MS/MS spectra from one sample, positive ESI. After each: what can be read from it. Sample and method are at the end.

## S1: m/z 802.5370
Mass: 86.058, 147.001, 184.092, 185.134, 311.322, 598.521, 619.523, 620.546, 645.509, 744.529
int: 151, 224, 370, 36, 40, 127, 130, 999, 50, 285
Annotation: Composition C44H78NNaO8P+; not identified further. A better scan would help confirm this. Eluted at 1375 s.

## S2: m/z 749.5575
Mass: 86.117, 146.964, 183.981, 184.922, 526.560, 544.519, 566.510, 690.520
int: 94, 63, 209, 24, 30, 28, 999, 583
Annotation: Ion formula probably C41H79N2NaO6P+. A better scan would help confirm this. Eluted at 1373 s.

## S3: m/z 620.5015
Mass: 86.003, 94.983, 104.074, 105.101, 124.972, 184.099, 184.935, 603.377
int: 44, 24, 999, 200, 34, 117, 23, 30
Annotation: Ion formula probably C34H71NO6P+. Eluted at 1372 s.

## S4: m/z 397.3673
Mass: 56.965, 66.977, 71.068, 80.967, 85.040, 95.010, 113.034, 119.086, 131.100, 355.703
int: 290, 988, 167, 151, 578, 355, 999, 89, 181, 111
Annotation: Composition C25H49O3+; not identified further. A better scan would help confirm this. Much of the strong signal is not assigned to this ion. Eluted at 1373 s.

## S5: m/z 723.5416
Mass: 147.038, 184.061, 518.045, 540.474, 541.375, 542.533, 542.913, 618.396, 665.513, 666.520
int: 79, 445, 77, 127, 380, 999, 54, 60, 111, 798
assignment: -, -, -, -, C29H54N2O5P+, -, -, -, C39H72NO5P+•, -
Annotation: Ion formula probably C39H77N2NaO6P+. Class: Sphingolipids. A better scan would help confirm this. Eluted at 1375 s.

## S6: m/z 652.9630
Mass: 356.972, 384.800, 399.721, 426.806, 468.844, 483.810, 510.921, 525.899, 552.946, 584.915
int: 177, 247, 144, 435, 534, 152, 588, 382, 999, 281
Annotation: Reads as inorganic or metal-containing ion. Eluted at 1375 s.

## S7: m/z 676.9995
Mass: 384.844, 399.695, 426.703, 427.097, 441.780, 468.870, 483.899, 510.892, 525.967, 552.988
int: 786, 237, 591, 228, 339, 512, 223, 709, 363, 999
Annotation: Reads as inorganic or metal-containing ion. Eluted at 1375 s.

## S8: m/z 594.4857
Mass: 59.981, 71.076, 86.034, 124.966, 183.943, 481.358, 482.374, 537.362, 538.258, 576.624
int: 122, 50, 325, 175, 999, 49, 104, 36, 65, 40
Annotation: Ion formula probably C32H69NO6P+. A better scan would help confirm this. Eluted at 1376 s.

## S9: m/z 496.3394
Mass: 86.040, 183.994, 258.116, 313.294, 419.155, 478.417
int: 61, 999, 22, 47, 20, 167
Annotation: Ion formula probably C24H51NO7P+. A better scan would help confirm this. Eluted at 1372 s.

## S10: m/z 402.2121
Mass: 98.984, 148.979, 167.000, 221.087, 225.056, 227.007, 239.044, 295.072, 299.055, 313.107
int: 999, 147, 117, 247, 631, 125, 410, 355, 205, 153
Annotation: Ion formula probably C19H32NO8+. A better scan would help confirm this. Much of the strong signal is not assigned to this ion. Eluted at 1376 s.

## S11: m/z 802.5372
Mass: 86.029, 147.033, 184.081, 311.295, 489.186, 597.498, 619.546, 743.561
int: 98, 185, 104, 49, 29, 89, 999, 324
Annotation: Composition C44H78NNaO8P+; not identified further. A better scan would help confirm this. Eluted at 1374 s.

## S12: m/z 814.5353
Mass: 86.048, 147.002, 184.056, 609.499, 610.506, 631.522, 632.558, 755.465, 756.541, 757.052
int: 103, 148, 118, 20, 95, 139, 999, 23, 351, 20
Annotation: Composition C45H78NNaO8P+; not identified further. A better scan would help confirm this. Eluted at 1372 s.

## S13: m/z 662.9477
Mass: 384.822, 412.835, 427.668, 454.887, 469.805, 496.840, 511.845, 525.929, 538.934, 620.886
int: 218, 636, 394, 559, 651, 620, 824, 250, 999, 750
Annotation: Reads as inorganic or metal-containing ion. Eluted at 1374 s.

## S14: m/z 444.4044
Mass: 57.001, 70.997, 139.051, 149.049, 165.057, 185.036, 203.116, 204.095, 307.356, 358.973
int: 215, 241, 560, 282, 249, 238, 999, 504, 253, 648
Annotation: Composition C26H54NO4+; not identified further. A better scan would help confirm this. Much of the strong signal is not assigned to this ion. Eluted at 1374 s.

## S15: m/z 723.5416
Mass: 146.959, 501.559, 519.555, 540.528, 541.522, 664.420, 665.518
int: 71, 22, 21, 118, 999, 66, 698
assignment: C2N2O4P+, -, -, -, -, -, -
Annotation: Probably SM 34:2;O2, C39H77N2O6P, as [M+Na]+. A better scan would help confirm this. Eluted at 1373 s.

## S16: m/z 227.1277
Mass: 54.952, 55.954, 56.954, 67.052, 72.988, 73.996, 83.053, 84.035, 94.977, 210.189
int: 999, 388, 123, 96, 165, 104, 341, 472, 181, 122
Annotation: Composition C12H19O4+; not identified further. A better scan would help confirm this. Much of the strong signal is not assigned to this ion. Eluted at 1371 s.

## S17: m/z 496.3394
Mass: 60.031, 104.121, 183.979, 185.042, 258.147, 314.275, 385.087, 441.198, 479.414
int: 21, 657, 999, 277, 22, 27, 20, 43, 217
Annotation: Ion formula probably C24H51NO7P+. Much of the strong signal is not assigned to this ion. Eluted at 1373 s.

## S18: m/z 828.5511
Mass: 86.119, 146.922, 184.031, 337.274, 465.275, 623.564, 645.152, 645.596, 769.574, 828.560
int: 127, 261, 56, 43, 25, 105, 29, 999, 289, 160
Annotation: Composition C46H80NNaO8P+; not identified further. A better scan would help confirm this. Eluted at 1372 s.

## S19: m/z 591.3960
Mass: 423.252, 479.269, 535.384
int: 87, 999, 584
assignment: -, C30H40O3P+, -
Annotation: Likely formula C38H55O3P ([M+H]+, ion C38H56O3P+). Class: Benzene and substituted derivatives. A better scan would help confirm this. Eluted at 1374 s.
Ranked candidates for C38H55O3P [M+H]+: (4-tert-butylphenyl) bis(2,4-ditert-butylphenyl) phosphite, CC(C)(C)c1ccc(OP(Oc2ccc(C(C)(C)C)cc2C(C)(C)C)Oc2ccc(C(C)(C)C)cc2C(C)(C)C)cc1, p=0.10; none of these, p=0.90

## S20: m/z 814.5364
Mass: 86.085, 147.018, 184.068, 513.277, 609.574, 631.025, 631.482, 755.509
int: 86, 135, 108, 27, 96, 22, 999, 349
assignment: -, C3H9NaO3P+, -, -, -, -, -, -
Annotation: Likely formula C45H78NO8P ([M+Na]+, ion C45H78NNaO8P+). Class: Glycerophospholipids. A better scan would help confirm this. Eluted at 1371 s.

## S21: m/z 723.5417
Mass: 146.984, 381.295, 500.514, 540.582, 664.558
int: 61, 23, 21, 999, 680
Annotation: Ion formula probably C39H77N2NaO6P+. A better scan would help confirm this. Eluted at 1372 s.

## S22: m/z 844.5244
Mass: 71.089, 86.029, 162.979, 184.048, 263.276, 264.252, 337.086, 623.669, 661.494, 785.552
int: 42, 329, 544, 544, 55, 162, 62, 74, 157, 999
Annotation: Ion formula probably C46H80KNO8P+. This ion alone may not settle the call. Eluted at 1374 s.

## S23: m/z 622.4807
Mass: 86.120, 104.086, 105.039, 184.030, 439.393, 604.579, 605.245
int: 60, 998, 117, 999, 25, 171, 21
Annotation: Ion formula probably C33H69NO7P+. A better scan would help confirm this. Eluted at 1373 s.

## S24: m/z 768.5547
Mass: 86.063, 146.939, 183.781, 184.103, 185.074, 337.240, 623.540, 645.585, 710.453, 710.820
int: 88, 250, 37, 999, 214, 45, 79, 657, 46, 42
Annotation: Ion formula probably C43H79NO8P+. Much of the strong signal is not assigned to this ion. Eluted at 1371 s.

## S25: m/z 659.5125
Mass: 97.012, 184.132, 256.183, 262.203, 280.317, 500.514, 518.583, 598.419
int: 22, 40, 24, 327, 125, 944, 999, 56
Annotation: Composition C36H72N2O6P+; not identified further. A better scan would help confirm this. Eluted at 1372 s.

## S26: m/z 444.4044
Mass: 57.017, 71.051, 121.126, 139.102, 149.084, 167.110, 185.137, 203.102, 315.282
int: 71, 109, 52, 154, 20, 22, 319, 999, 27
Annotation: Ion formula probably C26H54NO4+. A better scan would help confirm this. Much of the strong signal is not assigned to this ion. Eluted at 1373 s.

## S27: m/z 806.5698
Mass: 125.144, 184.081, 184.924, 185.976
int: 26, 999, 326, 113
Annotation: Ion formula probably C46H81NO8P+. Eluted at 1374 s.

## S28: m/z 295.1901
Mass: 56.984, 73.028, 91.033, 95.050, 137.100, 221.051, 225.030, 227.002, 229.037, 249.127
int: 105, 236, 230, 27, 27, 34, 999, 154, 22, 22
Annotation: Ion formula probably C17H27O4+. This ion alone may not settle the call. Much of the strong signal is not assigned to this ion. Eluted at 1374 s.

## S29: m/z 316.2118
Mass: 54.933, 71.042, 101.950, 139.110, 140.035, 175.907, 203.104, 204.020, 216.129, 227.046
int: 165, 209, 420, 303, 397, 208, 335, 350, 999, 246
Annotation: Ion formula probably C16H30NO5+. A better scan would help confirm this. Much of the strong signal is not assigned to this ion. Eluted at 1371 s.

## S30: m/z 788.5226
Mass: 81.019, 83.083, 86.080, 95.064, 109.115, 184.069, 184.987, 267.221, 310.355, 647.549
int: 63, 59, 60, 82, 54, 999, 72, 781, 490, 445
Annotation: Ion formula probably C45H75NO8P+. Eluted at 1372 s.

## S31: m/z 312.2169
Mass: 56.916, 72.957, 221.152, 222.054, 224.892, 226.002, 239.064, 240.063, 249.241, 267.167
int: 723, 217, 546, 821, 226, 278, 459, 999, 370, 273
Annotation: Ion formula probably C17H30NO4+. Much of the strong signal is not assigned to this ion. Eluted at 1371 s.

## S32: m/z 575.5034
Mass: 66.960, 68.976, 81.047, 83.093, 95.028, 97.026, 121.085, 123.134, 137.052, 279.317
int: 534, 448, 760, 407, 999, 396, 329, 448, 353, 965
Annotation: Composition C37H67O4+; not identified further. A better scan would help confirm this. Much of the strong signal is not assigned to this ion. Eluted at 1374 s.

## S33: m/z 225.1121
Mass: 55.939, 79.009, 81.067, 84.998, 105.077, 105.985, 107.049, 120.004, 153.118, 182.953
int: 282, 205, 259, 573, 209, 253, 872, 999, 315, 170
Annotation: Ion formula probably C12H17O4+. Much of the strong signal is not assigned to this ion. Eluted at 1370 s.

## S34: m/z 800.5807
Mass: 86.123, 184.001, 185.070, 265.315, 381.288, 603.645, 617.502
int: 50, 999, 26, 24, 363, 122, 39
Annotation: Ion formula probably C44H83NO9P+. This ion alone may not settle the call. Eluted at 1375 s.

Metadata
Organism: Homo sapiens
Acquired on: Orbitrap Eclipse
Material: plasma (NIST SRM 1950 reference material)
Method: MS/MS in quadrupole linear ion trap
Study: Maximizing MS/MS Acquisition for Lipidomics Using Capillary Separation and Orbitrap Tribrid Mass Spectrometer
